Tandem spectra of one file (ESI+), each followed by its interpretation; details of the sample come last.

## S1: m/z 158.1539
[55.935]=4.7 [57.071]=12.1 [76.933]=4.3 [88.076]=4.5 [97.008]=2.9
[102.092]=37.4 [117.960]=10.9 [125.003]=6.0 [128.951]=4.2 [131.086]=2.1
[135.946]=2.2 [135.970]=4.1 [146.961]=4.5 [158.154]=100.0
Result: C9H20NO+; most likely C9H19NO as [M+H]+. No structure assigned. Elutes at 4.6 min.
Assigned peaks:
- 57.071 C4H9+
- 88.076 C4H10NO+
- 102.092 C5H12NO+
- 158.154 C9H20NO+ precursor

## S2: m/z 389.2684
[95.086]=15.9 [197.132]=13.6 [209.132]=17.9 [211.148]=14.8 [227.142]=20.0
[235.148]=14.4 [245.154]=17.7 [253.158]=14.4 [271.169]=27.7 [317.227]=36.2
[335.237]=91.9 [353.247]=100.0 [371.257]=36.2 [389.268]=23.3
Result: Likely 7-Ketodeoxycholic acid, CC(CCC(=O)O)C1CCC2C3C(=O)CC4CC(O)CCC4(C)C3CC(O)C12C (C24H38O5, [M+H-H2O]+). Class: Steroids and steroid derivatives. Elutes at 4.6 min.
Assigned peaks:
- 95.086 C7H11+
- 209.132 C16H17+
- 211.148 C16H19+
- 245.154 C16H21O2+
- 271.169 C18H23O2+
- 317.227 C24H29+
- 335.237 C24H31O+
- 353.247 C24H33O2+
- 389.268 C24H37O4+ precursor
Possible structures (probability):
- 7-Ketodeoxycholic acid, CC(CCC(=O)O)C1CCC2C3C(=O)CC4CC(O)CCC4(C)C3CC(O)C12C as [M+H-H2O]+, p=0.74
- 9(11),(5beta)-Cholenic acid-3alpha-ol-12-one, CC(CCC(=O)O)C1CCC2C3CCC4CC(O)CCC4(C)C3=CC(=O)C12C as [M+H]+, p=0.04
- none of these, p=0.22

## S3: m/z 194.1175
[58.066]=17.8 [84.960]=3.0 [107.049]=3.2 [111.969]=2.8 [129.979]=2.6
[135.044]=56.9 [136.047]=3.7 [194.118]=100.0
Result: [M]+ of C11H16NO2; best candidate, uncertain: (4-carboxyphenyl)methyl-trimethylazanium, C[N+](C)(C)Cc1ccc(C(=O)O)cc1. Elutes at 4.6 min.
Assigned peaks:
- 58.066 C3H8N+
- 107.049 C7H7O+
- 135.044 C8H7O2+
- 194.118 C11H16NO2+ precursor
Possible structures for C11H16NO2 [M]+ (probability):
- (4-carboxyphenyl)methyl-trimethylazanium, C[N+](C)(C)Cc1ccc(C(=O)O)cc1, p=0.58
- (3-carboxyphenyl)methyl-trimethylazanium, C[N+](C)(C)Cc1cccc(C(=O)O)c1, p=0.06
- none of these, p=0.36

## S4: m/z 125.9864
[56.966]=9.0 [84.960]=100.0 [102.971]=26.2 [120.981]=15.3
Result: Probably not a sample metabolite as such: calcium adduct ion, CaC3H4NO2+. Elutes at 4.7 min.

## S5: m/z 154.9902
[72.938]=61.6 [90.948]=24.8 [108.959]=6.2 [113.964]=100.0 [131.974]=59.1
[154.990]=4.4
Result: Reads as inorganic or metal-containing ion. Elutes at 4.8 min.

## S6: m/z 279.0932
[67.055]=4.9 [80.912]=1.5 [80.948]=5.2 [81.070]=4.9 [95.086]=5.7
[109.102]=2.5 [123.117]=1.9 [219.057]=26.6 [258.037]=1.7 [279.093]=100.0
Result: Ion formula C18H16OP+; adduct and structure open. Elutes at 4.8 min.

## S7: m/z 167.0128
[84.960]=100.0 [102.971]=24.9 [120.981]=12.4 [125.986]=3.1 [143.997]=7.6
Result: Reads as inorganic or metal-containing ion. Elutes at 4.9 min.

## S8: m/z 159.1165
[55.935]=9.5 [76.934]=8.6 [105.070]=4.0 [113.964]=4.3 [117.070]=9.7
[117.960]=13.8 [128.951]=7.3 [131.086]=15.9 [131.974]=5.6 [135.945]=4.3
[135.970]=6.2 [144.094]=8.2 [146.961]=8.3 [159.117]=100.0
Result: Ion formula C12H15+; adduct and structure open. A better scan would help confirm this. Elutes at 5.0 min.

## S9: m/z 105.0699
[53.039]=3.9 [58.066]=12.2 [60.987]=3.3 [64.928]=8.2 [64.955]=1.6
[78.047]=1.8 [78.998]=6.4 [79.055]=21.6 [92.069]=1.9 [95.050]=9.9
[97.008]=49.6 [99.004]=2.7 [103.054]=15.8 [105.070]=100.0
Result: Ion formula C8H9+; adduct and structure open. Elutes at 5.0 min.

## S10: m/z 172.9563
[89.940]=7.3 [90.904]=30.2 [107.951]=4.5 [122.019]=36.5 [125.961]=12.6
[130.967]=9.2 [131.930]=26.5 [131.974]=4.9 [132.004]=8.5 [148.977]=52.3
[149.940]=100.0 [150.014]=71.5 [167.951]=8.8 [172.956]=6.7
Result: Reads as inorganic or metal-containing ion. Elutes at 5.0 min.

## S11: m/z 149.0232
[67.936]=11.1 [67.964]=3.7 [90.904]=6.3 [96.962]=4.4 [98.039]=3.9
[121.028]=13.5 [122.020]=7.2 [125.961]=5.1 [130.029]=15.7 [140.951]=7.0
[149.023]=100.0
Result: Ion formula probably C8H5O3+. Elutes at 5.0 min.

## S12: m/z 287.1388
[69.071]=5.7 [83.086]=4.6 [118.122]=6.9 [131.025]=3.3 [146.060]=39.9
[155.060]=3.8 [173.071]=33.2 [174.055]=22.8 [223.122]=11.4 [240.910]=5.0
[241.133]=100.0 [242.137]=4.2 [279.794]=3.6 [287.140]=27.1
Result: Tentatively 3-methyl-2-(quinoline-2-carbonylamino)pentanoic acid, CCC(C)C(NC(=O)c1ccc2ccccc2n1)C(=O)O or a related isomer (C16H18N2O3, [M+H]+). Elutes at 5.1 min.
Assigned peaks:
- 69.071 C5H9+
- 83.086 C6H11+
- 146.060 C9H8NO+
- 173.071 C10H9N2O+
- 174.055 C10H8NO2+
- 241.133 C15H17N2O+
- 287.140 C16H19N2O3+ precursor
Possible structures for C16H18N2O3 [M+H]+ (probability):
- 3-methyl-2-(quinoline-2-carbonylamino)pentanoic acid, CCC(C)C(NC(=O)c1ccc2ccccc2n1)C(=O)O, p=0.23
- none of these, p=0.77

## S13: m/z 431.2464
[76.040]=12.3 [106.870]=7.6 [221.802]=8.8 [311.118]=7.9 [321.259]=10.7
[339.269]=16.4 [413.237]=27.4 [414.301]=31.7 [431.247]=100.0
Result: Mass differences fit H2O to 413.237. Low-mass fragments fit 76.040 C2H6NO2+. Formula: undetermined. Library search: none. Elutes at 5.1 min.

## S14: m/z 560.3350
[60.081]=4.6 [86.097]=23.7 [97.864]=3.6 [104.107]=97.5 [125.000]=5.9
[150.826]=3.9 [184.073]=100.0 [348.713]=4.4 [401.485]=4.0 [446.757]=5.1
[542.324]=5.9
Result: C28H51NO8P+; most likely C28H50NO8P as [M+H]+. No structure assigned. Elutes at 5.2 min.
Assigned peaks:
- 60.081 C3H10N+
- 86.097 C5H12N+
- 104.107 C5H14NO+
- 125.000 C2H6O4P+
- 184.073 C5H15NO4P+
- 542.324 C28H49NO7P+

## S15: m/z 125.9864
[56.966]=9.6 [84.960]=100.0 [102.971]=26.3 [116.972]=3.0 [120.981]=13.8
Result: Probably not a sample metabolite as such: calcium adduct ion, CaC3H4NO2+. Elutes at 5.2 min.

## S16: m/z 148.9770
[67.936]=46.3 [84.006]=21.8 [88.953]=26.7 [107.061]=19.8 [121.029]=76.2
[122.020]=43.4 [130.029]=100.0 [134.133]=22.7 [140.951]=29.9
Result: Reads as inorganic or metal-containing ion. A better scan would help confirm this. Elutes at 5.3 min.

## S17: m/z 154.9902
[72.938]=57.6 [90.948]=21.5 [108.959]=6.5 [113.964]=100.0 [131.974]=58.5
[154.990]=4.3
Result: Reads as inorganic or metal-containing ion. Elutes at 5.4 min.

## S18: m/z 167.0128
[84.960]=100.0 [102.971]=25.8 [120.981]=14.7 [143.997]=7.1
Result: Reads as inorganic or metal-containing ion. Elutes at 5.4 min.

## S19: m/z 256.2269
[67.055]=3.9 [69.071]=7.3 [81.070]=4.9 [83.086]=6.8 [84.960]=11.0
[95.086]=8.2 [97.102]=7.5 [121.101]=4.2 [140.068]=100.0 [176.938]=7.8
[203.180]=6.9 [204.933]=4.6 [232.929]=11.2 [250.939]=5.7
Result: C15H30NO2+; most likely C15H26O2 as [M+NH4]+. No structure assigned. Much of the strong signal is not assigned to this ion. Elutes at 5.5 min.

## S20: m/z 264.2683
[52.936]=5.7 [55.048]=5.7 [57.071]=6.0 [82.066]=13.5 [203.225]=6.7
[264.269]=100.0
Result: C18H34N+; most likely C18H33N as [M+H]+. No structure assigned. Elutes at 5.6 min.
Assigned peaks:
- 57.071 C4H9+
- 82.066 C5H8N+
- 264.269 C18H34N+ precursor

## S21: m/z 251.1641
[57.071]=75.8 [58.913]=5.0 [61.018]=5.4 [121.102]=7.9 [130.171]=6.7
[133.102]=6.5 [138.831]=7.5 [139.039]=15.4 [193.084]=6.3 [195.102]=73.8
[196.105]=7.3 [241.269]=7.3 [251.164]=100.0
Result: [M+H]+ of C15H22O3; best candidate, uncertain: 3,5-Di-Tert-Butyl-4-Hydroxybenzoic Acid, CC(C)(C)c1cc(C(=O)O)cc(C(C)(C)C)c1O. Elutes at 5.6 min.
Assigned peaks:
- 57.071 C4H9+
- 121.102 C9H13+
- 133.102 C10H13+
- 139.039 C7H7O3+
- 195.102 C11H15O3+
- 251.164 C15H23O3+ precursor
Possible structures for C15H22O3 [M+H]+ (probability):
- 3,5-Di-Tert-Butyl-4-Hydroxybenzoic Acid, CC(C)(C)c1cc(C(=O)O)cc(C(C)(C)C)c1O, p=0.69
- none of these, p=0.31

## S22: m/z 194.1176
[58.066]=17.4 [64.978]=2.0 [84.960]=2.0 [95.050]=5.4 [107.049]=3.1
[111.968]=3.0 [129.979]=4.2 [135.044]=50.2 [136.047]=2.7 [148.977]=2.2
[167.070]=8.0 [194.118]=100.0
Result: [M]+ of C11H16NO2; best candidate, uncertain: (4-carboxyphenyl)methyl-trimethylazanium, C[N+](C)(C)Cc1ccc(C(=O)O)cc1. Elutes at 5.6 min.
Assigned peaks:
- 58.066 C3H8N+
- 95.050 C6H7O+
- 107.049 C7H7O+
- 135.044 C8H7O2+
- 194.118 C11H16NO2+ precursor
Possible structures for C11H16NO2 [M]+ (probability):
- (4-carboxyphenyl)methyl-trimethylazanium, C[N+](C)(C)Cc1ccc(C(=O)O)cc1, p=0.56
- (3-carboxyphenyl)methyl-trimethylazanium, C[N+](C)(C)Cc1cccc(C(=O)O)c1, p=0.06
- none of these, p=0.38

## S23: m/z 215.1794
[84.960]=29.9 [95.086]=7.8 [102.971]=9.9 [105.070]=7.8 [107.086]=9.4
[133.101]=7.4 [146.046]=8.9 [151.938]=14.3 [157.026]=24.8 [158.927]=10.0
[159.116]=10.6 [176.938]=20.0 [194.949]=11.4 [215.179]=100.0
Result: Ion formula C16H23+; adduct and structure open. A better scan would help confirm this. Elutes at 5.7 min.

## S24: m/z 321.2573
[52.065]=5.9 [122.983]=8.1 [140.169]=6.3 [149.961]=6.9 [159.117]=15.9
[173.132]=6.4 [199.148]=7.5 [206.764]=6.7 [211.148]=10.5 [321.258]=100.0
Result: Ion formula probably C24H33+. A better scan would help confirm this. Elutes at 5.7 min.
Assigned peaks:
- 159.117 C12H15+
- 173.132 C13H17+
- 199.148 C15H19+
- 211.148 C16H19+
- 321.258 C24H33+ precursor

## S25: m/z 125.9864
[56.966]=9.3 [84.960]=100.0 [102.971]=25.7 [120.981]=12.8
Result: Probably not a sample metabolite as such: calcium adduct ion, CaC3H4NO2+. Elutes at 5.7 min.

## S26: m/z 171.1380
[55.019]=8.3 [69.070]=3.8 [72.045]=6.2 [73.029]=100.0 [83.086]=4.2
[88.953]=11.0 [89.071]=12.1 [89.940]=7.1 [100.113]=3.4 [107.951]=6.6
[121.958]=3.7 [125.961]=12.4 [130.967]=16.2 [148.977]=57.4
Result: Likely the lipid FA 10:1 (C10H18O2, [M+H]+). Elutes at 5.7 min.

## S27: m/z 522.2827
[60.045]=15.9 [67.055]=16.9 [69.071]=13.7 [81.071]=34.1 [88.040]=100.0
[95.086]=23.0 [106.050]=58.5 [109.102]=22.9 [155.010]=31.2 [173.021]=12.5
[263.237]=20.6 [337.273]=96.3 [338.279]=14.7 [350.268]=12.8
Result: A weak lead: LPS 18:2, C24H44NO9P, [M+H]+. Elutes at 5.9 min.
Assigned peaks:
- 60.045 C2H6NO+
- 67.055 C5H7+
- 69.071 C5H9+
- 81.071 C6H9+
- 88.040 C3H6NO2+
- 95.086 C7H11+
- 106.050 C3H8NO3+
- 109.102 C8H13+
- 155.010 C3H8O5P+
- 173.021 C3H10O6P+
- 263.237 C18H31O+

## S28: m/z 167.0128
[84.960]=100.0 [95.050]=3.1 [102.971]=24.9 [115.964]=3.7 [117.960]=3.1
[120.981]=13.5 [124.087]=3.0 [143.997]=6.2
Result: Reads as inorganic or metal-containing ion. Elutes at 5.9 min.

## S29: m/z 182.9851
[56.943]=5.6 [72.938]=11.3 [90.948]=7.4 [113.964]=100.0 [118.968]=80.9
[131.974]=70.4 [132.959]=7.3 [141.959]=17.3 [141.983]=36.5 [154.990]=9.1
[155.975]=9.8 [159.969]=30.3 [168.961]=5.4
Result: Reads as inorganic or metal-containing ion. Elutes at 6.0 min.

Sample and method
Source: Rattus norvegicus
MS platform: Q Exactive
Time: time point 4
Latitude and longitude as deposited: 42.06 N, 87.67 W
Treatment: prebiotic diet (GOS and polydextrose)
Method: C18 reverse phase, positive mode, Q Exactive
Material: blood plasma
Strain: Sprague Dawley
Sleep: sleep deprivation
Extract: methanol-water methanol-water (4:1)
Project: ONR Primary - Stool and Plasma
Accession: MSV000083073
